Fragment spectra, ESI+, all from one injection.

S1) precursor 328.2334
{85.0409, 9} | {86.0974, 10} | {89.0602, 97} [C4H9O2+] | {95.0502, 9} | {99.0452, 9} | {109.0662, 10} | {116.0709, 35} | {123.0445, 52} [C7H7O2+] | {127.0406, 22} | {133.0860, 62} | {135.0451, 11} [C8H7O2+] | {139.0387, 55} [C7H7O3+] | {163.0410, 19} | {177.1143, 26} [C11H15NO+•] | {179.0029, 10} | {181.0500, 33} | {182.0952, 11} | {197.0122, 36} | {200.1036, 63} | {227.0260, 30} | {233.0321, 22} | {242.0333, 35} | {247.0632, 20} | {251.0420, 18} | {257.0486, 24} | {283.1744, 100} [C12H27O7+ (C2H7N lost)] | {284.1809, 11} | {297.1348, 9}
Call: Best ion formula, uncertain: C14H34NO7+. Likely class: Organooxygen compounds. This scan alone may not settle the call. (p = 0.87). It comes off at 99 s.

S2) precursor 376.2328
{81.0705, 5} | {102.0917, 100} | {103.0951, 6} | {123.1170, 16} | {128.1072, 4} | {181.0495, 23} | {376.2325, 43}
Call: Formula candidates: C18H34NO7+ 0.87. Under C18H34NO7+: assigned ions: 181.0495 C9H9O4+, 123.1170 C9H15+, 81.0705 C6H9+. It comes off at 98 s.

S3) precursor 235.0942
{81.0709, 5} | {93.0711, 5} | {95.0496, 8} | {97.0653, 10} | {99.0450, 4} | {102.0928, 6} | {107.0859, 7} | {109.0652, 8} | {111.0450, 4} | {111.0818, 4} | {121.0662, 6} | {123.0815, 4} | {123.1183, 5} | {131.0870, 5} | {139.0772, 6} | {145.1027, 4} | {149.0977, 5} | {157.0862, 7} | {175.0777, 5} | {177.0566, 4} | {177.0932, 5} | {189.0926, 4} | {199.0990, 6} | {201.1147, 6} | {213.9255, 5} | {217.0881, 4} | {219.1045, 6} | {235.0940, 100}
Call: The ion is C11H16NaO4+. This ion alone may not settle the call. It comes off at 101 s.

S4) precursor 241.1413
{81.0705, 3} [C6H9+] | {85.0653, 2} [C5H9O+] | {95.0495, 7} [C6H7O+] | {95.0860, 3} [C7H11+] | {97.0653, 3} [C6H9O+] | {99.0444, 9} [C5H7O2+] | {101.0600, 3} [C5H9O2+] | {107.0859, 5} [C8H11+] | {109.0651, 10} [C7H9O+] | {111.0808, 2} [C7H11O+] | {123.0806, 5} | {125.0961, 4} | {135.0804, 4} | {137.0963, 3} [C9H13O+] | {139.0741, 3} | {143.1065, 3} [C8H15O2+ (C3H7NaO2 lost)] | {149.0958, 5} | {153.0909, 3} [C9H13O2+ (C2H9NaO2 lost)] | {165.0908, 4} | {167.1067, 3} [C10H15O2+ (CH7NaO2 lost)] | {177.0910, 3} | {181.0856, 5} | {195.1015, 4} | {205.0859, 3} | {207.1379, 5} | {223.0959, 4} | {223.1323, 3} | {241.1408, 100} [C11H22NaO4+ (precursor)]
Call: Best ion formula, uncertain: C11H22NaO4+. This ion alone may not settle the call. (p = 0.64). It comes off at 104 s.

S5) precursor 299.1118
{81.0340, 40} [C5H5O+] | {95.0496, 16} [C6H7O+] | {99.0444, 12} [C5H7O2+] | {109.0650, 11} [C7H9O+] | {139.0390, 15} [C7H7O3+] | {167.0700, 10} [C9H11O3+] | {170.0577, 12} [C8H10O4+•] | {182.0574, 27} [C9H10O4+•] | {185.0805, 16} [C9H13O4+] | {191.0705, 11} [C11H11O3+] | {192.0780, 12} [C11H12O3+•] | {194.0573, 32} [C10H10O4+•] | {197.0807, 71} [C10H13O4+] | {198.0852, 10} | {206.0570, 17} [C11H10O4+•] | {209.0809, 17} [C11H13O4+ (C3H6O3 lost)] | {219.0651, 10} [C12H11O4+ (C2H8O3 lost)] | {220.0726, 13} [C12H12O4+•] | {221.0805, 24} [C12H13O4+ (C2H6O3 lost)] | {223.0960, 16} [C12H15O4+ (C2H4O3 lost)] | {235.0959, 13} [C13H15O4+ (CH2O2 + H2O lost)] | {251.0950, 26} | {263.0912, 100} [C14H15O5+ (2 H2O lost)] | {264.0945, 20} | {268.0701, 13} | {281.1057, 26} | {281.1402, 22} | {299.1143, 41} [C14H19O7+ (precursor)]
Call: Best ion formula, uncertain: C14H19O7+. This scan alone may not settle the call. (p = 0.88). It comes off at 107 s.

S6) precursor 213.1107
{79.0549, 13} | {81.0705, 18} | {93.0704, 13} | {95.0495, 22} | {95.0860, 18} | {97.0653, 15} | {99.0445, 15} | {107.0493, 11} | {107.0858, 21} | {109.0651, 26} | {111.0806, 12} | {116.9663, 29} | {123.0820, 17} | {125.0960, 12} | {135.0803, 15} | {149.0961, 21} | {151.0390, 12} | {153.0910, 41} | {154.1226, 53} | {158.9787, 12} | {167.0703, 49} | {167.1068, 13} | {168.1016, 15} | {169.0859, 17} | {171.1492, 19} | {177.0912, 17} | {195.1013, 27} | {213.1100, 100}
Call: Best ion formula, uncertain: C9H18NaO4+. The call may need more than this one scan. It comes off at 97 s.

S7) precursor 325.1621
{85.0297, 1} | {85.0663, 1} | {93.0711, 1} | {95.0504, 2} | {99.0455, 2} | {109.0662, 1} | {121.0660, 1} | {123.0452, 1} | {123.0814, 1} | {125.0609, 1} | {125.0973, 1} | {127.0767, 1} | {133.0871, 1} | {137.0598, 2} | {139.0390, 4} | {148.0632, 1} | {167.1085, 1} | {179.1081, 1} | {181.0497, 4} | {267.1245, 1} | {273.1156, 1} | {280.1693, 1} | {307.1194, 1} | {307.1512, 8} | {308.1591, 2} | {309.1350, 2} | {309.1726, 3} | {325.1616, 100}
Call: Likely formula C15H26O6 ([M+Na]+, ion C15H26NaO6+). It comes off at 108 s.

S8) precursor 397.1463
{85.0297, 1} | {104.1075, 4} | {115.0400, 1} [C5H7O3+] | {139.0403, 1} | {167.0702, 21} [C9H11O3+] | {168.0755, 1} | {184.0734, 4} [C9H12O4+•] | {185.0420, 4} [C6H10NaO5+] | {185.0835, 2} | {234.0861, 12} [C11H15NaO4+•] | {235.0938, 14} [C11H16NaO4+] | {236.0970, 2} | {345.1330, 2} | {367.1403, 1} | {397.1459, 100} [C17H26NaO9+ (precursor)]
Call: Likely formula C17H26O9 ([M+Na]+, ion C17H26NaO9+). (p = 0.78). It comes off at 108 s.
Possible structures for C17H26O9 [M+Na]+ (probability): Dihydrosyringin, COc1cc(CCCO)cc(OC)c1OC1OC(CO)C(O)C(O)C1O: 0.25; other: 0.75

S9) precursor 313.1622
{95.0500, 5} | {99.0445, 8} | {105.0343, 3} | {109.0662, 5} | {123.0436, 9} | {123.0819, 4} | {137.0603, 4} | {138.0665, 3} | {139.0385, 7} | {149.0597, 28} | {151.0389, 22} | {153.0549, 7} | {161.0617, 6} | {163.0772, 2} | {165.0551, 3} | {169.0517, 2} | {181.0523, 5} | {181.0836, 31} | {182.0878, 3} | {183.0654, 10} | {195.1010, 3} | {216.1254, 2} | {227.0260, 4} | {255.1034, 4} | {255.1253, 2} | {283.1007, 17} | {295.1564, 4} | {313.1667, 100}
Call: By mass alone: 99.0445 C5H7O2+. It comes off at 102 s.

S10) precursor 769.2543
{123.0442, 48} [C7H7O2+] | {139.0389, 100} [C7H7O3+] | {140.0423, 7} | {147.0439, 12} [C9H7O2+] | {153.0545, 8} [C8H9O3+] | {165.0545, 21} [C9H9O3+] | {185.0808, 86} [C9H13O4+] | {186.0842, 9} | {207.0652, 8} [C11H11O4+] | {291.0859, 45} [C15H15O6+] | {292.0891, 7}
Call: Best ion formula, uncertain: C35H45O19+. (p = 0.67). It comes off at 105 s.

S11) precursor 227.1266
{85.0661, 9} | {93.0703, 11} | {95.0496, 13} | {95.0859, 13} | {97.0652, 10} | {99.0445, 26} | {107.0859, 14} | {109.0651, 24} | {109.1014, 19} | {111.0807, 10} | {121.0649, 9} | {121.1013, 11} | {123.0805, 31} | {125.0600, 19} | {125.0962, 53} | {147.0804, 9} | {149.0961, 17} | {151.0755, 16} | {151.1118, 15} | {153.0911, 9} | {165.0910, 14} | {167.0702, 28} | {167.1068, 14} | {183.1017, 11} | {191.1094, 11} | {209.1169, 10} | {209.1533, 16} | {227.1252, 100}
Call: Neutral losses: H2O to 209.1169, C2H4O2 to 167.1068. Formula candidates: C12H19O4+ 0.85. Under C12H19O4+: fragments: 209.1169 C12H17O3+, 183.1017 C10H15O3+, 167.1068 C10H15O2+, 167.0702 C9H11O3+, 165.0910 C10H13O2+, 153.0911 C9H13O2+, 151.1118 C10H15O+, 151.0755 C9H11O2+, 147.0804 C10H11O+, 125.0600 C7H9O2+, 121.0649 C8H9O+, 111.0807 C7H11O+, 109.1014 C8H13+, 109.0651 C7H9O+, 107.0859 C8H11+, 99.0445 C5H7O2+, 97.0652 C6H9O+, 95.0859 C7H11+, 95.0496 C6H7O+, 93.0703 C7H9+. It comes off at 100 s.

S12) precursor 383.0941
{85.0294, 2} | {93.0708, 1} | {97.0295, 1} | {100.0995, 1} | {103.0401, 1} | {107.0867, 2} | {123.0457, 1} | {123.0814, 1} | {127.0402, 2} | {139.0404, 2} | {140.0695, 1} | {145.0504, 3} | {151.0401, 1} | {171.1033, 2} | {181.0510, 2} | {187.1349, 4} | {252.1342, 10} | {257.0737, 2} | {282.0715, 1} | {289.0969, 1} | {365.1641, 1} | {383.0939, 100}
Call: The ion is C15H20NaO10+. This scan alone may not settle the call. It comes off at 97 s.

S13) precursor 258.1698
{81.0705, 17} [C6H9+] | {95.0497, 21} [C6H7O+] | {95.0858, 15} [C7H11+] | {97.0290, 21} [C5H5O2+] | {97.0653, 19} [C6H9O+] | {98.9768, 19} | {99.0446, 25} [C5H7O2+] | {102.0917, 35} | {109.0663, 20} | {111.0807, 16} [C7H11O+] | {123.0443, 15} [C7H7O2+] | {123.1172, 15} [C9H15+] | {125.0601, 15} [C7H9O2+] | {130.0515, 24} | {139.0389, 25} [C7H7O3+] | {139.0770, 29} | {141.0910, 16} [C8H13O2+] | {167.0701, 67} | {170.0572, 21} [C8H10O4+•] | {181.0859, 16} [C10H13O3+ (C3H11NO lost)] | {185.0809, 30} [C9H13O4+ (C4H11N lost)] | {196.1332, 100} [C11H18NO2+ (C2H6O2 lost)] | {198.1489, 18} [C11H20NO2+ (C2H4O2 lost)] | {211.0549, 20} | {216.1629, 19} | {225.1143, 15} | {241.1070, 16} | {242.1383, 45} [C12H20NO4+ (CH4 lost)]
Call: Best ion formula, uncertain: C13H24NO4+. (p = 0.78). It comes off at 103 s.

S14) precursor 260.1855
{81.0712, 7} | {86.0605, 24} [C4H8NO+] | {95.0497, 11} [C6H7O+] | {97.0662, 6} | {98.9768, 5} | {99.0455, 7} | {107.0869, 9} | {109.0663, 6} | {123.0458, 5} | {123.0806, 16} | {125.0611, 6} | {125.0963, 21} | {127.0769, 6} | {137.0613, 7} | {139.0406, 7} | {141.0927, 6} | {143.1067, 100} [C8H15O2+] | {144.1103, 11} | {155.0723, 7} | {181.0500, 12} | {199.1145, 9} | {207.1049, 6} | {207.1408, 6} | {225.1160, 6} | {227.1308, 5} | {229.1078, 7} | {242.1788, 14} | {243.0553, 8}
Call: Best ion formula, uncertain: C13H26NO4+. The call may need more than this one scan. (p = 0.66). It comes off at 98 s.

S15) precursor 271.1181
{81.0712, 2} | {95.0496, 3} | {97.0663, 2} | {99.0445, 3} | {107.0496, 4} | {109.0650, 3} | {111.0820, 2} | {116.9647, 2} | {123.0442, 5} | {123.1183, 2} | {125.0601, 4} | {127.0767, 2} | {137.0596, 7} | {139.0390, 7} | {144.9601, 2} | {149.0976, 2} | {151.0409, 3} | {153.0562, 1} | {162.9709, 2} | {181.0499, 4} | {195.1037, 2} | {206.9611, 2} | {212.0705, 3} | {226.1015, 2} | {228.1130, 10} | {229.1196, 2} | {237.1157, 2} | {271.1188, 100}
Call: Neutral losses: HNCO to 228.1130, C6H10O4 to 125.0601, C6H10O5 to 109.0650. By mass alone: 139.0390 C7H7O3+, 125.0601 C7H9O2+, 123.0442 C7H7O2+, 109.0650 C7H9O+, 107.0496 C7H7O+, 99.0445 C5H7O2+, 95.0496 C6H7O+. It comes off at 97 s.

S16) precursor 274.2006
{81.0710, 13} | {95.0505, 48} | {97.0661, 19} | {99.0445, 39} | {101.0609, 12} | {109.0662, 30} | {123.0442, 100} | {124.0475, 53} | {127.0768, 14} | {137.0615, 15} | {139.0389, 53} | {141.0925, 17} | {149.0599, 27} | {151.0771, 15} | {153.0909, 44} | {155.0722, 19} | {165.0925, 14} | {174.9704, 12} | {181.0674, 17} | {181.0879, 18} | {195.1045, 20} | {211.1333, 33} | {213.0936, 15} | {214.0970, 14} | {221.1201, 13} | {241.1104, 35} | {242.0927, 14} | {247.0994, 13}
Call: Best ion formula, uncertain: C14H28NO4+. This scan alone may not settle the call. It comes off at 105 s.

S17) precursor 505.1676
{123.0442, 5} [C7H7O2+] | {137.0596, 16} [C8H9O2+] | {139.0393, 10} [C7H7O3+] | {203.0525, 100} [C6H12NaO6+] | {204.0566, 8} | {325.1037, 16} [C17H18NaO5+] | {505.1673, 66} [C23H30NaO11+ (precursor)]
Call: Tentatively Hovetrichoside A, COc1cc(C(CO)C(OC2OC(CO)C(O)C(O)C2O)c2ccc(O)c(OC)c2)ccc1O or a related isomer (C23H30O11, [M+Na]+). Likely class: Stilbenes. (p = 0.62). It comes off at 103 s.
Possible structures for C23H30O11 [M+Na]+ (probability): Hovetrichoside A, COc1cc(C(CO)C(OC2OC(CO)C(O)C(O)C2O)c2ccc(O)c(OC)c2)ccc1O: 0.62; other: 0.38

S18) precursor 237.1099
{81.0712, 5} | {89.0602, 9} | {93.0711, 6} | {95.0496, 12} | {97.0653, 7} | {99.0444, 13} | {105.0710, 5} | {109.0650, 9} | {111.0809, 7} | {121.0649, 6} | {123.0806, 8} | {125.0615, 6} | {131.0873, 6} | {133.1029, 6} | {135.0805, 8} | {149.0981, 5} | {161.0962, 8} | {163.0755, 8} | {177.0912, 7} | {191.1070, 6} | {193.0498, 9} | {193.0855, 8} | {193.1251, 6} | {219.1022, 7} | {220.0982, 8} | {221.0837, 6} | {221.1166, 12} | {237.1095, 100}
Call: Best ion formula, uncertain: C11H18NaO4+. The call may need more than this one scan. It comes off at 98 s.

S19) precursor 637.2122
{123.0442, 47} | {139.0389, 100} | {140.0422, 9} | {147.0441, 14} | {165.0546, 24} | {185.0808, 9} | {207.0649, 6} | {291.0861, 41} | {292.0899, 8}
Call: By mass alone: 139.0389 C7H7O3+, 123.0442 C7H7O2+. It comes off at 106 s.

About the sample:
Source given for the study: environmental samples
MS platform: Q Exactive
Preparation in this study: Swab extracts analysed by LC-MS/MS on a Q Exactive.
Study design: The design compares surface locations and body sites by untargeted metabolomics.
This injection: material: car surface swab; area: passenger
Study: MS Human habitat Group 3
Accession: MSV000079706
